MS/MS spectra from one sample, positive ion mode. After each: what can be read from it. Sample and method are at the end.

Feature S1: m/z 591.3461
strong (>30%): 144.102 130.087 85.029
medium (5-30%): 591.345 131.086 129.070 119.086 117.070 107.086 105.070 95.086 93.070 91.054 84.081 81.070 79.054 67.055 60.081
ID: Ranked ion formulas (unconfirmed): C32H51N2O6S+, score 0.52. Under C32H51N2O6S+: assigned ions: 144.102 C7H14NO2+, 131.086 C10H11+, 130.087 C6H12NO2+, 129.070 C10H9+, 119.086 C9H11+, 117.070 C9H9+, 107.086 C8H11+, 105.070 C8H9+, 95.086 C7H11+, 93.070 C7H9+, 91.054 C7H7+, 85.029 C4H5O2+, 84.081 C5H10N+, 81.070 C6H9+, 79.054 C6H7+, 67.055 C5H7+, 60.081 C3H10N+. It comes off at 257 s.

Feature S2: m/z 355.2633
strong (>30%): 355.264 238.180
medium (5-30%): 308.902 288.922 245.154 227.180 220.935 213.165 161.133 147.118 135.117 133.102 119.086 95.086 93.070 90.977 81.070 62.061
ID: Composition C24H35O2+; not identified further. Estimated probability 0.99. It comes off at 259 s.
Peak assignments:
- m/z 355.264 C24H35O2+ (precursor)
- m/z 245.154 C16H21O2+
- m/z 227.180 C17H23+
- m/z 213.165 C16H21+
- m/z 161.133 C12H17+
- m/z 147.118 C11H15+
- m/z 135.117 C10H15+
- m/z 133.102 C10H13+
- m/z 119.086 C9H11+
- m/z 95.086 C7H11+
- m/z 93.070 C7H9+
- m/z 81.070 C6H9+

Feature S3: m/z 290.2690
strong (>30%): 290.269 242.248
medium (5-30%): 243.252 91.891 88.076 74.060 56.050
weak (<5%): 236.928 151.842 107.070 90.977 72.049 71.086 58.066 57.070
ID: C16H36NO3+; most likely C16H35NO3 as [M+H]+. No structure assigned. Estimated probability 0.82. It comes off at 260 s.
Peak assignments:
- m/z 290.269 C16H36NO3+ (precursor)
- m/z 242.248 C15H32NO+ (loss of CH4O2)
- m/z 107.070 C4H11O3+
- m/z 88.076 C4H10NO+
- m/z 74.060 C3H8NO+
- m/z 71.086 C5H11+
- m/z 58.066 C3H8N+
- m/z 57.070 C4H9+
- m/z 56.050 C3H6N+
Structure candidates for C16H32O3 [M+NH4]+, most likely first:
- 16-hydroxypalmitic acid, O=C(O)CCCCCCCCCCCCCCCO 9%
- hydroxyhexadecanoate, CCCCCCCCCCCCCCC(O)C(=O)O 3%
- not listed 88%

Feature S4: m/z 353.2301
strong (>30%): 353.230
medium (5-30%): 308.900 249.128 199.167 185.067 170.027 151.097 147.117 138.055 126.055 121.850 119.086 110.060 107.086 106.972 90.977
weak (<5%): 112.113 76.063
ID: Ion formula probably C18H34NaO5+. This scan alone may not settle the call. It comes off at 260 s.

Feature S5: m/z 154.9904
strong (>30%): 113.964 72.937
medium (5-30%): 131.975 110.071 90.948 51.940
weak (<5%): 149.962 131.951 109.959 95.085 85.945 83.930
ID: Likely inorganic or metal-containing ion. Estimated probability 0.80. It comes off at 262 s.

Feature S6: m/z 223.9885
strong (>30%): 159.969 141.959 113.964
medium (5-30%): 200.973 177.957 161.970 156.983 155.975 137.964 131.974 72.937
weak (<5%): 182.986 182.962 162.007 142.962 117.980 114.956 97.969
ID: Likely inorganic or metal-containing ion. Estimated probability 0.80. It comes off at 263 s.

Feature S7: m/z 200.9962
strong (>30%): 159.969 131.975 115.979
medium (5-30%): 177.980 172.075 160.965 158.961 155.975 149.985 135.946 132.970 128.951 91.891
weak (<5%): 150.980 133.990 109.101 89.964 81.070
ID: Likely inorganic or metal-containing ion. Estimated probability 0.80. It comes off at 264 s.

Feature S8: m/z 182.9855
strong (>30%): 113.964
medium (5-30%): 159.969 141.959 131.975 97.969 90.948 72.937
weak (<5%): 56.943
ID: Likely inorganic or metal-containing ion. Estimated probability 0.80. It comes off at 264 s.

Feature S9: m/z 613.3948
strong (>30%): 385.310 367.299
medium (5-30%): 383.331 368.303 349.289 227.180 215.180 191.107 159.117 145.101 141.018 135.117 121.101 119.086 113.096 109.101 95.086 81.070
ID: Composition C33H57O10+; not identified further. This scan alone may not settle the call. Some main peaks are unassigned, so the spectrum may be mixed. It comes off at 265 s.

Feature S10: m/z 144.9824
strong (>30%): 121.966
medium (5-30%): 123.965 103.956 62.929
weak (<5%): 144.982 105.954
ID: Likely inorganic or metal-containing ion. Estimated probability 0.80. It comes off at 266 s.

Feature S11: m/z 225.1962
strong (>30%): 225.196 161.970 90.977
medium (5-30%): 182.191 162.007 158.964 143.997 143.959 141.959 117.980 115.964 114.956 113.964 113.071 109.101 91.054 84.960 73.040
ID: Ion formula probably C13H25N2O+. The call may need more than this one scan. Some main peaks are unassigned, so the spectrum may be mixed. It comes off at 266 s.

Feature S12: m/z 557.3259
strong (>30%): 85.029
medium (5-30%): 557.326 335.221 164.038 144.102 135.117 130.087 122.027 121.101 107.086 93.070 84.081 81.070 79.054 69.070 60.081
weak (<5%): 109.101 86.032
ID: Small ions: 144.102 C7H14NO2+, 135.117 C10H15+, 130.087 C6H12NO2+, 121.101 C9H13+, 107.086 C8H11+, 93.070 C7H9+, 85.029 C4H5O2+, 84.081 C5H10N+, 81.070 C6H9+, 79.054 C6H7+, 69.070 C5H9+, 60.081 C3H10N+. Possible markers: 85.029 (the acylcarnitine marker). Ranked ion formulas (unconfirmed): C28H49N2O7S+, score 0.22. It comes off at 266 s.

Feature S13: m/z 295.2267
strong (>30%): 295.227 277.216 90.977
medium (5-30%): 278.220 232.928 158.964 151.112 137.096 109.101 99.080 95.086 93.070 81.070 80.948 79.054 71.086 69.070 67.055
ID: C18H31O3+; most likely C18H30O3 as [M+H]+. No structure assigned. Estimated probability 0.81. It comes off at 267 s.
Peak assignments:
- m/z 295.227 C18H31O3+ (precursor)
- m/z 277.216 C18H29O2+ (loss of H2O)
- m/z 151.112 C10H15O+
- m/z 137.096 C9H13O+
- m/z 109.101 C8H13+
- m/z 99.080 C6H11O+
- m/z 95.086 C7H11+
- m/z 93.070 C7H9+
- m/z 81.070 C6H9+
- m/z 79.054 C6H7+
- m/z 71.086 C5H11+
- m/z 69.070 C5H9+
- m/z 67.055 C5H7+

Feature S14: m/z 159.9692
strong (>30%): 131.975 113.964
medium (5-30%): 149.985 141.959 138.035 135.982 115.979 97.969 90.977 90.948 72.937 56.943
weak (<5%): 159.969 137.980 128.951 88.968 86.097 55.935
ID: Likely inorganic or metal-containing ion. Estimated probability 0.80. It comes off at 267 s.

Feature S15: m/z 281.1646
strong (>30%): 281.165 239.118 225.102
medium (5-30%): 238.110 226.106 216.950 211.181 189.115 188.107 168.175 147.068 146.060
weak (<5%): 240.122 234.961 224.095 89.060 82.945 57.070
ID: Ion formula probably C18H21N2O+. Estimated probability 0.73. It comes off at 268 s.
Peak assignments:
- m/z 281.165 C18H21N2O+ (precursor)
- m/z 239.118 C15H15N2O+ (loss of C3H6)
- m/z 238.110 C15H14N2O+•
- m/z 225.102 C14H13N2O+ (loss of C4H8)
- m/z 189.115 C12H15NO+•
- m/z 188.107 C12H14NO+ (loss of C6H7N)
- m/z 146.060 C9H8NO+
- m/z 57.070 C4H9+

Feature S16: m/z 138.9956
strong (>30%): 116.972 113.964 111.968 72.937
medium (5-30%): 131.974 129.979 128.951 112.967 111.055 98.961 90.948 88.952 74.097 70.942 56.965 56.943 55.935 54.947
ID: Likely inorganic or metal-containing ion. Estimated probability 0.80. It comes off at 271 s.

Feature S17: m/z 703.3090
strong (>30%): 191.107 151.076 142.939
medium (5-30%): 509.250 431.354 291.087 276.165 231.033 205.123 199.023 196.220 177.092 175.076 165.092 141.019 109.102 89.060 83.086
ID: Small ions: 165.092 C10H13O2+, 151.076 C9H11O2+, 141.019 C6H5O4+, 109.102 C8H13+, 89.060 C4H9O2+, 83.086 C6H11+. It comes off at 272 s.

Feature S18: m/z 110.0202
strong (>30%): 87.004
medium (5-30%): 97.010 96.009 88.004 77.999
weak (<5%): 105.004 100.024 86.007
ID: Likely magnesium adduct ion: MgC2H4N3O+. This scan alone may not settle the call. Estimated probability 0.89. It comes off at 273 s.

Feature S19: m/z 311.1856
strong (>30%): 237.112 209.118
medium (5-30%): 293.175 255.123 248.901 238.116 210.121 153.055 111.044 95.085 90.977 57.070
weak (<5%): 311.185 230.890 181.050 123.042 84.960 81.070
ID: C17H27O5+; most likely C17H26O5 as [M+H]+. No structure assigned. Estimated probability 0.79. It comes off at 273 s.
Peak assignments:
- m/z 311.185 C17H27O5+ (precursor)
- m/z 293.175 C17H25O4+ (loss of H2O)
- m/z 255.123 C13H19O5+ (loss of C4H8)
- m/z 237.112 C13H17O4+ (loss of C4H10O)
- m/z 209.118 C12H17O3+
- m/z 153.055 C8H9O3+
- m/z 111.044 C6H7O2+
- m/z 95.085 C7H11+
- m/z 81.070 C6H9+
- m/z 57.070 C4H9+

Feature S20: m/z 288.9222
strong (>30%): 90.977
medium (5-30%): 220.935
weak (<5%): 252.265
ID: Likely inorganic or metal-containing ion. This scan alone may not settle the call. Estimated probability 0.77. It comes off at 274 s.

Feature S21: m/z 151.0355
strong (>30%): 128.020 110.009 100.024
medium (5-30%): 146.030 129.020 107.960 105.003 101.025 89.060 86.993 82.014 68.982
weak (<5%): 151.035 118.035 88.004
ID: Likely magnesium adduct ion: MgC5H7N2O2+. Estimated probability 0.79. It comes off at 276 s.

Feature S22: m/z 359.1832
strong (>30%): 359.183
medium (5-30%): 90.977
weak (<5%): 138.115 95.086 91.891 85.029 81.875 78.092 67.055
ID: Ion formula probably C19H28NaO5+. This scan alone may not settle the call. It comes off at 276 s.

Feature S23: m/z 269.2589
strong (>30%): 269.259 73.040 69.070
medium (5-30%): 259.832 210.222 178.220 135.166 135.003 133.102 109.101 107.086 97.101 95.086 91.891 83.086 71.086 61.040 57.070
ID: C16H33N2O+; most likely C16H32N2O as [M+H]+. No structure assigned. Estimated probability 0.77. It comes off at 276 s.
Peak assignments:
- m/z 269.259 C16H33N2O+ (precursor)
- m/z 210.222 C14H28N+ (loss of C2H5NO)
- m/z 133.102 C10H13+
- m/z 109.101 C8H13+
- m/z 107.086 C8H11+
- m/z 97.101 C7H13+
- m/z 95.086 C7H11+
- m/z 83.086 C6H11+
- m/z 73.040 C2H5N2O+
- m/z 71.086 C5H11+
- m/z 69.070 C5H9+
- m/z 57.070 C4H9+

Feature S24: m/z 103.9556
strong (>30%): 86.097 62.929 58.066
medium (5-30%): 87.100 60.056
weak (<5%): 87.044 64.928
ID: Unassigned. It comes off at 278 s.

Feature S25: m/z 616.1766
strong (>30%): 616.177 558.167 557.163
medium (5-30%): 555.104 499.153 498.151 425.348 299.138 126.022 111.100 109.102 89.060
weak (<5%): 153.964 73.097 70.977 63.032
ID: Small ions: 109.102 C8H13+, 89.060 C4H9O2+. It comes off at 279 s.

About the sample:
Organism: Homo sapiens
Instrument: Q Exactive
Study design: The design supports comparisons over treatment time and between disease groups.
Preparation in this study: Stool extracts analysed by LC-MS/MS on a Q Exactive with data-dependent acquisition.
Sample: clinical group: Crohn's disease; time: week 2; material: feces
Title: Untargeted Metabolomics Samples UCSD
